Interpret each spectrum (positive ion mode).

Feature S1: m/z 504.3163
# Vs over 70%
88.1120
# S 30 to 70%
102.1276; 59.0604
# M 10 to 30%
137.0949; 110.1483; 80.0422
Fragments with one fitting formula: 102.1276 C6H16N+, 88.1120 C5H14N+, 59.0604 C2H7N2+. No confident formula. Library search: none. The spectrum may be mixed. Eluted at 18.2 min. Energy setting: 30.

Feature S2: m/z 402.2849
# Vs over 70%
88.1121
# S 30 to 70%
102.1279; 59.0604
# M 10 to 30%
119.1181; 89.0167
Best ion formula, uncertain: C21H40NO6+. This scan alone may not settle the call. Estimated probability 0.88. The spectrum may be mixed. Eluted at 18.2 min. Energy setting: 30.
Peak formulas, by exact mass: 88.1121 C5H14N+; 102.1279 C6H16N+

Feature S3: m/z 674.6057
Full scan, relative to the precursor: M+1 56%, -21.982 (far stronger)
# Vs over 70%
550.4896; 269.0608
Ion formula C41H81NNaO4+; adduct and structure open. This ion alone may not settle the call. Eluted at 18.2 min. Energy setting: 30.

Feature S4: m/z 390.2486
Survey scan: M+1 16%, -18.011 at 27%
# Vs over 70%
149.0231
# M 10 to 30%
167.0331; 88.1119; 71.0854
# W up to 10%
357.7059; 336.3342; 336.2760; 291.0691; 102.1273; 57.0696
Fragments with one fitting formula: 102.1273 C6H16N+, 88.1119 C5H14N+, 71.0854 C5H11+, 57.0696 C4H9+. No confident formula. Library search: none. Eluted at 18.2 min. Energy setting: 30.

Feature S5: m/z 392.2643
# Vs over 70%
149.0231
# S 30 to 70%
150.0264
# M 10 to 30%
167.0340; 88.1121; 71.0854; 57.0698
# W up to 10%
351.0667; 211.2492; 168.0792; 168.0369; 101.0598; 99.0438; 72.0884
Best ion formula, uncertain: C19H38NO7+. This ion alone may not settle the call. Estimated probability 0.65. The spectrum may be mixed. Eluted at 18.2 min. Energy setting: 30.
Peak formulas, by exact mass: 57.0698 C4H9+; 71.0854 C5H11+; 88.1121 C5H14N+; 99.0438 C5H7O2+; 101.0598 C5H9O2+; 149.0231 C8H5O3+; 167.0340 C8H7O4+

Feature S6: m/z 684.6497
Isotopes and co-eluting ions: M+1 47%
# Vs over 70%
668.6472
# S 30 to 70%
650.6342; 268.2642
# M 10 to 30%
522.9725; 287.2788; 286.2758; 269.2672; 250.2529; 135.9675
Best ion formula, uncertain: C42H86NO5+. Much of the strong signal is not assigned to this ion. Eluted at 18.2 min. Energy setting: 30.

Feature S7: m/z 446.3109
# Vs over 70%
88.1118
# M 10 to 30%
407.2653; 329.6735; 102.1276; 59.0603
Fragments with one fitting formula: 102.1276 C6H16N+, 88.1118 C5H14N+, 59.0603 C2H7N2+. No confident formula. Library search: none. The spectrum may be mixed. Eluted at 18.2 min. Energy setting: 30.

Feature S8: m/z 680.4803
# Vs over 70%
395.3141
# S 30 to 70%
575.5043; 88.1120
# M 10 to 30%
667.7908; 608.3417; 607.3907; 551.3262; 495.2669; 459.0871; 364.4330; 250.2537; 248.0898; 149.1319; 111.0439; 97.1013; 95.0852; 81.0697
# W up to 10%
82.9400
Ion formula C42H67NO4P+; adduct and structure open. This ion alone may not settle the call. The spectrum may be mixed. Eluted at 18.2 min. Energy setting: 30.

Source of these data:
Species: Caenorhabditis elegans
Mass spectrometer: Thermo Orbitrap ID-X Tribrid
Study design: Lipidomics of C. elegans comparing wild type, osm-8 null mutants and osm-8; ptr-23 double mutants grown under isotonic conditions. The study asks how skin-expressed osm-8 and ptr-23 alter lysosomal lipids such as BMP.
This injection: material: whole worms (day 1 adults); time: day 1 adult; medium: NGM plates with OP50, 51 mM NaCl; genotype: osm-8(dr170) ptr-23(dr180) double mutant; method: positive mode lipidomics, C18
Project: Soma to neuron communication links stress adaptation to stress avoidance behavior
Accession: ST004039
